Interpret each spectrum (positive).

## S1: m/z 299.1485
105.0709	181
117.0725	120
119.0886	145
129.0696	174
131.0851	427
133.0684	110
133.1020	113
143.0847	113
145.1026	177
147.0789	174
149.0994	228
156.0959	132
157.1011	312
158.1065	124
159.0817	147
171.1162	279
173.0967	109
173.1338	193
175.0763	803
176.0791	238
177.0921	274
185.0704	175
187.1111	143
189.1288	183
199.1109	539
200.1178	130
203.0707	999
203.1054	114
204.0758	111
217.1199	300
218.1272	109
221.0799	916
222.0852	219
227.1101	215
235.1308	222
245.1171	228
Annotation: Best ion formula, uncertain: C15H23O6+. Another ion of the same compound would help confirm this. It comes off at 3.1 min.

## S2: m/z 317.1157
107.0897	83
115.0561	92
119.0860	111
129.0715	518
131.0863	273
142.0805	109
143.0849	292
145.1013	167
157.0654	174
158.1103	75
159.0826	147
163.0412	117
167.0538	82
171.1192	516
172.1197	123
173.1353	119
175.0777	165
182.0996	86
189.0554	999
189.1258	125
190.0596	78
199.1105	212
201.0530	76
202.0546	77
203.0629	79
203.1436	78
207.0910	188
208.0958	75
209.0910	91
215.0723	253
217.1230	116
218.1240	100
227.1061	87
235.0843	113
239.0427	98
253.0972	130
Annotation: The ion is C15H22ClO5+. This scan alone may not settle the call. Some main peaks are unassigned, so the spectrum may be mixed. It comes off at 4.3 min.

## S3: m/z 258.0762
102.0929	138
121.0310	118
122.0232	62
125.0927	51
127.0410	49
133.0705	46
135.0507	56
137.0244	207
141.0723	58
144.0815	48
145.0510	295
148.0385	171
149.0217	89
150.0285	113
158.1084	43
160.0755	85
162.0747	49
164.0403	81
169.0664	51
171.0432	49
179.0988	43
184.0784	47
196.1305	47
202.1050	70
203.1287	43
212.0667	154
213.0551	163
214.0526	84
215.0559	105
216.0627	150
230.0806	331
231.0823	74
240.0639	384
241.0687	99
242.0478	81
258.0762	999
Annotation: Best ion formula, uncertain: C14H12NO4+. It comes off at 3.3 min.

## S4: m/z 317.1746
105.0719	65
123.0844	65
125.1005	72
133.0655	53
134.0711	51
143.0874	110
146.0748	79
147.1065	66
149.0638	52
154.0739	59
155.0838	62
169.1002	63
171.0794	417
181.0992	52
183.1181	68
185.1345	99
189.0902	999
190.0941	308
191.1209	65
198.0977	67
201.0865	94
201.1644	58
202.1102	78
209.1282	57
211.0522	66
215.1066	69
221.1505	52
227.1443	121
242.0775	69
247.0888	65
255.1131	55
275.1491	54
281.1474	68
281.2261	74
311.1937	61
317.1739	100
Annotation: The ion is C19H25O4+. It comes off at 4.4 min.

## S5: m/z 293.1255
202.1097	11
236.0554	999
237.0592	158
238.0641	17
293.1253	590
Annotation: Likely Quinolactacin A, CCC(C)C1N=C(O)c2c1n(C)c1ccccc1c2=O (C16H18N2O2, [M+Na]+). (p = 0.74). It comes off at 3.4 min.
Candidates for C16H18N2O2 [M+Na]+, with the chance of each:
- Quinolactacin A, CCC(C)C1N=C(O)c2c1n(C)c1ccccc1c2=O (0.74)
- Quinolactacin E, CC(C)CC1NC(=O)c2c1n(C)c1ccccc1c2=O (0.04)
- other (0.22)
Annotated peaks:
- 293.1253 precursor
- 236.0554 C12H9N2NaO2+•

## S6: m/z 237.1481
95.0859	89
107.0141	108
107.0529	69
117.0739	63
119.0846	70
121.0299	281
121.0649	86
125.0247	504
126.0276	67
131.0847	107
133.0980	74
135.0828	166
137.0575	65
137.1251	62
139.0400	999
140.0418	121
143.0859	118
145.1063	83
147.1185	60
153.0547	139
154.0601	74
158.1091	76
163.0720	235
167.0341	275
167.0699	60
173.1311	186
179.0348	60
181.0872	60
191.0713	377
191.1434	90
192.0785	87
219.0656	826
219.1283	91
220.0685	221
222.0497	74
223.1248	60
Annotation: Likely formula C14H20O3 ([M+H]+, ion C14H21O3+). Some main peaks are unassigned, so the spectrum may be mixed. It comes off at 3.9 min.

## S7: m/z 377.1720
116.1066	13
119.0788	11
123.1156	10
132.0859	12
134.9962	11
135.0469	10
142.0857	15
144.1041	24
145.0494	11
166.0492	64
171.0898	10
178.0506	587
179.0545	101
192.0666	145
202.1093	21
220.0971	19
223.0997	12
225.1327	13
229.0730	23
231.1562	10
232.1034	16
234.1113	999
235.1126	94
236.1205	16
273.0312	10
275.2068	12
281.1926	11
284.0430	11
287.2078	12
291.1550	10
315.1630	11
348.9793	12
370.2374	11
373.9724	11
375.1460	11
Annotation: Likely formula C19H24N2O6 ([M+H]+, ion C19H25N2O6+). It comes off at 3.5 min.

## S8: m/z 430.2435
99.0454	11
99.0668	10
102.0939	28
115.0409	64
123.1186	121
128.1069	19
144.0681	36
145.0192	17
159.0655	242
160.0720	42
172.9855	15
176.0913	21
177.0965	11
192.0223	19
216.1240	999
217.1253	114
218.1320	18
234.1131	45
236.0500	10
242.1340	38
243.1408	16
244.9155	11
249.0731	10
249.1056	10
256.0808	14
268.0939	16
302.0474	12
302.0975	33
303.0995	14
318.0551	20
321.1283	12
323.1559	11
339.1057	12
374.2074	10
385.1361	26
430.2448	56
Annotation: Best ion formula, uncertain: C21H36NO8+. This scan alone may not settle the call. (p = 0.81). It comes off at 3.2 min.
Annotated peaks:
- 430.2448 precursor
- 234.1131 C13H16NO3+
- 216.1240 C10H18NO4+
- 159.0655 C7H11O4+

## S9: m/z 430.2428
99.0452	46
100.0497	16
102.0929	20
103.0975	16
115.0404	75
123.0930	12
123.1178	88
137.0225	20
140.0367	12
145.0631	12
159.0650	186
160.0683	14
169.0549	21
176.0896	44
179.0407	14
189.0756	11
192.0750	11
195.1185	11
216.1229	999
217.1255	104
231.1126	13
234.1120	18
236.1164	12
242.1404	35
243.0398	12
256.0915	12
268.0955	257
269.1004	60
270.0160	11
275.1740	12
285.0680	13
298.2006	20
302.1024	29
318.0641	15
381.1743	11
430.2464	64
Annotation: Best ion formula, uncertain: C21H36NO8+. This scan alone may not settle the call. (p = 0.81). It comes off at 3.2 min.
Annotated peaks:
- 430.2464 precursor
- 268.0955 C13H16O6+•
- 216.1229 C10H18NO4+
- 159.0650 C7H11O4+
- 123.1178 C9H15+
- 99.0452 C5H7O2+

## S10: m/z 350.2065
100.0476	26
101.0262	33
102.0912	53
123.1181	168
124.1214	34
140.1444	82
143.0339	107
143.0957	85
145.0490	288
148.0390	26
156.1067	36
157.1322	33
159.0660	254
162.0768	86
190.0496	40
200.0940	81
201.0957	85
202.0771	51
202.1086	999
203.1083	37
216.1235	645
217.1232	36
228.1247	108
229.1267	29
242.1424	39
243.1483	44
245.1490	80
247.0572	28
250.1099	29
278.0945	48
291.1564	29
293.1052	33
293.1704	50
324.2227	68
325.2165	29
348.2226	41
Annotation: Best ion formula, uncertain: C18H28N3O4+. This scan alone may not settle the call. (p = 0.77). It comes off at 3.1 min.
Annotated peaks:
- 245.1490 C11H21N2O4+
- 216.1235 C10H18NO4+
- 202.1086 C9H16NO4+
- 162.0768 C6H12NO4+
- 159.0660 C7H11O4+
- 145.0490 C6H9O4+
- 143.0339 C6H7O4+
- 140.1444 C9H18N+
- 102.0912 C5H12NO+

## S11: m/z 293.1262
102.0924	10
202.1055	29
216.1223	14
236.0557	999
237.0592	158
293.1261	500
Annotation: Likely Quinolactacin A, CCC(C)C1N=C(O)c2c1n(C)c1ccccc1c2=O (C16H18N2O2, [M+Na]+). (p = 0.74). It comes off at 3.4 min.
Candidates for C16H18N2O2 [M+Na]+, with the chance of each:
- Quinolactacin A, CCC(C)C1N=C(O)c2c1n(C)c1ccccc1c2=O (0.74)
- Quinolactacin E, CC(C)CC1NC(=O)c2c1n(C)c1ccccc1c2=O (0.04)
- other (0.22)
Annotated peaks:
- 293.1261 precursor
- 236.0557 C12H9N2NaO2+•

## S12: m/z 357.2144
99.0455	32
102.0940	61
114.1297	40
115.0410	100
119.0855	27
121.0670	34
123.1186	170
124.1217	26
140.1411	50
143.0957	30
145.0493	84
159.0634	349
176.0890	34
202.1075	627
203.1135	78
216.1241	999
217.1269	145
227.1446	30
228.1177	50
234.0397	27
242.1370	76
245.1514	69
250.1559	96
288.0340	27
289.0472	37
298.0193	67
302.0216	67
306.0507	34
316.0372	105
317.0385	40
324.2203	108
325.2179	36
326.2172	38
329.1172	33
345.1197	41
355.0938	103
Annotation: Reads as magnesium adduct ion (MgC17H34N2O2Cl+). (p = 0.51). It comes off at 3.4 min.

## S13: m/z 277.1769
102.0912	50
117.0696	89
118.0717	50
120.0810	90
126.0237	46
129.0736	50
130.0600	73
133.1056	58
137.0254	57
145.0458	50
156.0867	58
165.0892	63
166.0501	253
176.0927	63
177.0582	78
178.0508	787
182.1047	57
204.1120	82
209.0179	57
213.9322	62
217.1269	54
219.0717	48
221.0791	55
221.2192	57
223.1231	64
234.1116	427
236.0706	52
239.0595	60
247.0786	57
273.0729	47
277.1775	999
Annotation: No formula scored well. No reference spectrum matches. It comes off at 3.5 min.

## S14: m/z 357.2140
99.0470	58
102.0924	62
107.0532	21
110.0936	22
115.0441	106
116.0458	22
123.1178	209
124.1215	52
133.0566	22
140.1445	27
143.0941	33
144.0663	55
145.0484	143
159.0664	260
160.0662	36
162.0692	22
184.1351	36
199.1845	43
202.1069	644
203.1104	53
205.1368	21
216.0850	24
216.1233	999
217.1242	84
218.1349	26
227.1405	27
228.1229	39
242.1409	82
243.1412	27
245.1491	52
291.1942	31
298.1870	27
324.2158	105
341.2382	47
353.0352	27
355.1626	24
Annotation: Reads as magnesium adduct ion (MgC17H34N2O2Cl+). (p = 0.51). It comes off at 3.3 min.

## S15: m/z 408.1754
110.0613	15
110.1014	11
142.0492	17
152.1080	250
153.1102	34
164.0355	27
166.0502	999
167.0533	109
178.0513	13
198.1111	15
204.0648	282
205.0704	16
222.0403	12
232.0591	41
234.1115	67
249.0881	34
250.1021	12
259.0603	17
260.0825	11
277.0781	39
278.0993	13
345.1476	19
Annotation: Best ion formula, uncertain: C19H26N3O7+. (p = 0.60). It comes off at 3.1 min.
Annotated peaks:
- 166.0502 C8H8NO3+
- 152.1080 C9H14NO+

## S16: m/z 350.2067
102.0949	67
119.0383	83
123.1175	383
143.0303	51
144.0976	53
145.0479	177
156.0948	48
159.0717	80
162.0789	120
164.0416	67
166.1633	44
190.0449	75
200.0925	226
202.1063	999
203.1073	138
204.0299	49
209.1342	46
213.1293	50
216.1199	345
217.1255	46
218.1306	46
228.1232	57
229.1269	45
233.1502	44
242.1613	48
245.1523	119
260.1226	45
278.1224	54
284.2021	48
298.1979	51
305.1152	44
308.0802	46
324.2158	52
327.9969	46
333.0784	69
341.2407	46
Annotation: Best ion formula, uncertain: C18H28N3O4+. This scan alone may not settle the call. It comes off at 3.1 min.

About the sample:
Sample origin: Trachymyrmex septentrionalis fungus garden with fungus
Instrument: maXis
Extract: dichloromethane-methanol 2:1
Material: fungus garden
Method: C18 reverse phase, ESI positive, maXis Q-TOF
Strain: JKS1884
Data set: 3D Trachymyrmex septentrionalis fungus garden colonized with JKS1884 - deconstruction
